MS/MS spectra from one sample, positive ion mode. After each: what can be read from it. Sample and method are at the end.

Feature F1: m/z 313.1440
mz[91.0550] = 100 (C7H7+); mz[177.1279] = 67 (C12H17O+); mz[149.0237] = 47 (C8H5O3+); mz[204.0913] = 33; mz[207.0547] = 32; mz[299.0627] = 31; mz[253.1957] = 24; mz[98.9760] = 22; mz[225.0427] = 16; mz[298.9615] = 9; mz[284.9146] = 7; mz[266.9047] = 7; mz[189.0438] = 6; mz[116.9862] = 5; mz[239.9422] = 5; mz[69.0456] = 5; mz[161.0967] = 4 (C11H13O+); mz[80.9028] = 4; mz[228.8459] = 4
What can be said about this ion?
[M+H]+ of C19H20O4; a weak lead is Benzyl butyl phthalate, CCCCOC(=O)c1ccccc1C(=O)OCc1ccccc1 or something close to it. Likely class: Benzene and substituted derivatives. RT = 635 s.
Ranked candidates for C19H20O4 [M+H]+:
  Benzyl butyl phthalate, CCCCOC(=O)c1ccccc1C(=O)OCc1ccccc1: 0.58
  not listed: 0.42

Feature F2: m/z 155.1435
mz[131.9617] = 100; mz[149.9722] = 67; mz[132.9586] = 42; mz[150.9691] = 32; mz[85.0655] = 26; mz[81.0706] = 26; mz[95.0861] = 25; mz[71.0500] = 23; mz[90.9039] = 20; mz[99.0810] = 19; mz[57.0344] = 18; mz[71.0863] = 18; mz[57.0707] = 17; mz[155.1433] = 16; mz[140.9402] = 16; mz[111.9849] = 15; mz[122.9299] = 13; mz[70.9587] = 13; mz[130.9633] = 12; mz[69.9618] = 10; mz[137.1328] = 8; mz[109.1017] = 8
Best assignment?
C10H19O+; most likely C10H18O as [M+H]+. No structure assigned. Much of the strong signal is not assigned to this ion. RT = 635 s

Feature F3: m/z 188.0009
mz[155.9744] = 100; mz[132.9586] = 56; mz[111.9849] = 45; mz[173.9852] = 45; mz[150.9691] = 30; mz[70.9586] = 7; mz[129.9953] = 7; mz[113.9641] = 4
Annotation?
Likely inorganic or metal-containing ion. RT = 635 s

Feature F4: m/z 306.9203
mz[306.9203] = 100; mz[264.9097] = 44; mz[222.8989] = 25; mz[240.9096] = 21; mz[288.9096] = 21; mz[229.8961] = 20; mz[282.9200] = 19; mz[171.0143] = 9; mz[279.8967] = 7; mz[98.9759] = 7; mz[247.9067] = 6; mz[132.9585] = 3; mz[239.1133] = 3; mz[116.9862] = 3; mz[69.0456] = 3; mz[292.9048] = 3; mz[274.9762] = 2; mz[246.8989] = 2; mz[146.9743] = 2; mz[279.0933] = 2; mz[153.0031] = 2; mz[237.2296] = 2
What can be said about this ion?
Likely inorganic or metal-containing ion. RT = 635 s

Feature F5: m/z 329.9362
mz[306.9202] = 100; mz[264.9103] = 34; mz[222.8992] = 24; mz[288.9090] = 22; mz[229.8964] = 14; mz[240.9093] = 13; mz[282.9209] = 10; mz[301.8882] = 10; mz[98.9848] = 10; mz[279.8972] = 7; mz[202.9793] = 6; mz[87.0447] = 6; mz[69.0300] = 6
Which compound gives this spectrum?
Likely inorganic or metal-containing ion. RT = 635 s

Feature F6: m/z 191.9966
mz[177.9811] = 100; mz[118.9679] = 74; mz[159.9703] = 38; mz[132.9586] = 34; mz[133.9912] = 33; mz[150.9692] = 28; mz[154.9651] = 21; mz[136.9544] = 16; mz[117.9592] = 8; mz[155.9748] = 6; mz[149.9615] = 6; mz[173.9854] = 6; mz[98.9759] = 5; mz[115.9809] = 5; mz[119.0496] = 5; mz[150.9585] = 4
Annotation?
Likely inorganic or metal-containing ion. RT = 636 s

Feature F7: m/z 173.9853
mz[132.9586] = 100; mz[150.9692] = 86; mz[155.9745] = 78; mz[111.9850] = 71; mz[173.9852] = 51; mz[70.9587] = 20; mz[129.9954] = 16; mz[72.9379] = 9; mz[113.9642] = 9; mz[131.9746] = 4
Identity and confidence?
Likely inorganic or metal-containing ion. RT = 636 s

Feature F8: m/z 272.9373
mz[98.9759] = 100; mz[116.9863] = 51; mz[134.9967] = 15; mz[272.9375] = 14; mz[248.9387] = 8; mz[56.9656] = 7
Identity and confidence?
Likely inorganic or metal-containing ion. RT = 636 s

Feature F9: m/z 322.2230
mz[185.1542] = 100 (C11H21O2+); mz[155.1432] = 60 (C10H19O+); mz[307.9223] = 57; mz[69.0707] = 52 (C5H9+); mz[83.0862] = 25 (C6H11+); mz[123.1173] = 24 (C9H15+); mz[222.9723] = 18; mz[99.0810] = 7 (C6H11O+); mz[289.9097] = 7; mz[163.0757] = 7 (C10H11O2+); mz[238.1354] = 7; mz[173.1540] = 6 (C10H21O2+); mz[265.3289] = 6; mz[113.0965] = 6 (C7H13O+); mz[208.9569] = 6; mz[205.0167] = 6; mz[81.0705] = 5 (C6H9+); mz[230.8990] = 5; mz[195.2515] = 5; mz[121.9821] = 4; mz[240.9826] = 4; mz[275.9706] = 4
What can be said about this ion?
C15H32NO6+; most likely C15H28O6 as [M+NH4]+. No structure assigned. RT = 637 s.
Ranked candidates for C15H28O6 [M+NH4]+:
  9-(acetyloxymethoxy)nonoxymethyl acetate, CC(=O)OCOCCCCCCCCCOCOC(C)=O: 0.14
  not listed: 0.86

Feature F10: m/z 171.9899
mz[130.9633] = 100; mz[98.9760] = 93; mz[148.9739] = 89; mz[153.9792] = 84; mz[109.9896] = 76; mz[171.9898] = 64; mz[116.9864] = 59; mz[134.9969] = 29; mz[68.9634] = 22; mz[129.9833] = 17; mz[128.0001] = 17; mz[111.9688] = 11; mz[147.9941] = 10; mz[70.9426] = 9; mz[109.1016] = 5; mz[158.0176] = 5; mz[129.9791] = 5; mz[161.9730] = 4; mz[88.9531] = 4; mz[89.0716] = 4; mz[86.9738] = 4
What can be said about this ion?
Likely inorganic or metal-containing ion. RT = 637 s

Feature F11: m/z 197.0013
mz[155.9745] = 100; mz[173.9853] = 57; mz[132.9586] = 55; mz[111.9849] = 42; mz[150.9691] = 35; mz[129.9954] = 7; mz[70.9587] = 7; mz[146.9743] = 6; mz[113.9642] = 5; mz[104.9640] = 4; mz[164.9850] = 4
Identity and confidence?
Likely inorganic or metal-containing ion. RT = 638 s

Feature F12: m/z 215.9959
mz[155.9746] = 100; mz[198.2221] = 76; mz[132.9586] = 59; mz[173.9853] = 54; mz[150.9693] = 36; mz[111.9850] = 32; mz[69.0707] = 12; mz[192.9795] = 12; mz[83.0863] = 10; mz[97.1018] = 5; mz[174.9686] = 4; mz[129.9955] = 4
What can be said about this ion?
Likely inorganic or metal-containing ion. RT = 638 s

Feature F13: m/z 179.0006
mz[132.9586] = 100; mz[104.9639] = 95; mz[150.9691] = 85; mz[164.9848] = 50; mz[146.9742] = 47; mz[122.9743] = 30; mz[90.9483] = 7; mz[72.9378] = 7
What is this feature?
Likely inorganic or metal-containing ion. RT = 639 s

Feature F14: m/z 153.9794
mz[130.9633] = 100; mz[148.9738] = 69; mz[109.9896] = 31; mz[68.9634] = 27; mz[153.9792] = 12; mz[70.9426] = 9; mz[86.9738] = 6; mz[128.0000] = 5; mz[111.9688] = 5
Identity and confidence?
Likely inorganic or metal-containing ion. RT = 639 s

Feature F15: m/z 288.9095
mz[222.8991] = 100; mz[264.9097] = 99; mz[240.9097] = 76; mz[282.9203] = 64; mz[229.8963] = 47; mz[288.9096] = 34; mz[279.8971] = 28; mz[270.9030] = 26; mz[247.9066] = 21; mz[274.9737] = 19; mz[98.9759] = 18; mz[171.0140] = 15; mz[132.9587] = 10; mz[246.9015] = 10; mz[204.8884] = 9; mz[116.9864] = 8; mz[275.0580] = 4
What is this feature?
Likely inorganic or metal-containing ion. RT = 640 s

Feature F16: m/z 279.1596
mz[149.0237] = 100 (C8H5O3+); mz[219.0575] = 23; mz[57.0708] = 17 (C4H9+); mz[104.9928] = 14; mz[201.0474] = 11; mz[167.0343] = 8 (C8H7O4+)
What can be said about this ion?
Tentative composition C16H23O4+. The call may need more than this one scan. RT = 640 s

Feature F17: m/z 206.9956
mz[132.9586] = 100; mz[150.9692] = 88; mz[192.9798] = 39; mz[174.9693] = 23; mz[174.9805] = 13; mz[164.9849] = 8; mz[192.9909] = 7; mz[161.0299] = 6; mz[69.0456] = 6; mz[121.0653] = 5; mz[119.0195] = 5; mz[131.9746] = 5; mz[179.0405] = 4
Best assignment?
Probably not a sample metabolite as such: iron adduct ion, FeC5H11O5+. RT = 640 s

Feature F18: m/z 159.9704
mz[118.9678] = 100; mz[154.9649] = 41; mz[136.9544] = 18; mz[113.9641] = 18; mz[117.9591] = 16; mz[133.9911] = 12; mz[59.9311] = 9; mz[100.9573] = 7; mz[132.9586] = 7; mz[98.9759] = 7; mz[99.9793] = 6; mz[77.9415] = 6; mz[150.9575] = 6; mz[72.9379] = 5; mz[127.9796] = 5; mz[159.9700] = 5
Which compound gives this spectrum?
Likely inorganic or metal-containing ion. RT = 641 s

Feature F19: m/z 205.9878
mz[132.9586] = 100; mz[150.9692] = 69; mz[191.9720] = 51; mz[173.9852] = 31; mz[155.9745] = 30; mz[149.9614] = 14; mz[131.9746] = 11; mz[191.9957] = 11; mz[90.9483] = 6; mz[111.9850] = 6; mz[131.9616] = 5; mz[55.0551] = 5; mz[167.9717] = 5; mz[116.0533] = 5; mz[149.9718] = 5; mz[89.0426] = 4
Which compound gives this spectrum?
Likely inorganic or metal-containing ion. RT = 641 s

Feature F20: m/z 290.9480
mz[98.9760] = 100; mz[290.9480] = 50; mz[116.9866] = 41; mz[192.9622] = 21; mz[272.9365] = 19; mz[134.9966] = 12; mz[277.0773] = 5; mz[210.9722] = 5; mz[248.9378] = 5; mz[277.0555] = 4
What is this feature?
Likely inorganic or metal-containing ion. RT = 642 s

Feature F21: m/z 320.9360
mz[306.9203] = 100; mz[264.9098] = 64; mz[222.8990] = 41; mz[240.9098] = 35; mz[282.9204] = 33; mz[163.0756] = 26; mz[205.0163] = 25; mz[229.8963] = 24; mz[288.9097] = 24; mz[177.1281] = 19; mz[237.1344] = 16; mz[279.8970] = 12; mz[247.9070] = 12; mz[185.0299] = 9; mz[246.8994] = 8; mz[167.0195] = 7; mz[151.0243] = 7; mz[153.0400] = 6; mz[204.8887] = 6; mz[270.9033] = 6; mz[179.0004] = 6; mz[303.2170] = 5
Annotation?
Likely inorganic or metal-containing ion. RT = 643 s

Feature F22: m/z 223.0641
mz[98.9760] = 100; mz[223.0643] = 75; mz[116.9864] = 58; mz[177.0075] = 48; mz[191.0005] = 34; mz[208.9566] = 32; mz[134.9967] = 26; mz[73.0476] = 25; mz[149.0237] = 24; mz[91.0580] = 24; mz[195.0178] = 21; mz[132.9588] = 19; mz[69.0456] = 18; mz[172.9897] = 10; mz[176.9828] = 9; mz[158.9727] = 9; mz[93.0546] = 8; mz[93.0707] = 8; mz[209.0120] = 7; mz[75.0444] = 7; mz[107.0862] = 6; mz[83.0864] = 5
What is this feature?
Small ions: 107.0862 C8H11+, 93.0707 C7H9+, 93.0546 C3H9O3+, 83.0864 C6H11+, 75.0444 C3H7O2+, 69.0456 C3H5N2+. Formula: undetermined. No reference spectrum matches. RT = 643 s

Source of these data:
Mass spectrometer: Q Exactive
Run type: blank
Project: Tiny Earth JGI strains Batch 1
